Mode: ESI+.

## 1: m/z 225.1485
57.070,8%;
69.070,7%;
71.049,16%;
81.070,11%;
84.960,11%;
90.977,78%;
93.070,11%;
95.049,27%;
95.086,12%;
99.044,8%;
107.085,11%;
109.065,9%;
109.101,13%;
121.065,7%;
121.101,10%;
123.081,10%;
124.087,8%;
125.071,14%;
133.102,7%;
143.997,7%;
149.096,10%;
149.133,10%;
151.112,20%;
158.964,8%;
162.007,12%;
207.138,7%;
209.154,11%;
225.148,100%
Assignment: Likely formula C13H20O3 ([M+H]+, ion C13H21O3+). Confidence 0.93. Retention 255 s.
Assigned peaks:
- 57.070: C4H9+
- 69.070: C5H9+
- 71.049: C4H7O+
- 81.070: C6H9+
- 93.070: C7H9+
- 95.049: C6H7O+
- 95.086: C7H11+
- 99.044: C5H7O2+
- 107.085: C8H11+
- 109.065: C7H9O+
- 109.101: C8H13+
- 121.065: C8H9O+
- 121.101: C9H13+
- 123.081: C8H11O+
- 133.102: C10H13+ (loss of C3H8O3)
- 149.096: C10H13O+ (loss of C3H8O2)
- 149.133: C11H17+ (loss of C2H4O3)
- 151.112: C10H15O+ (loss of C3H6O2)
- 207.138: C13H19O2+ (loss of H2O)
- 225.148: C13H21O3+ (precursor)
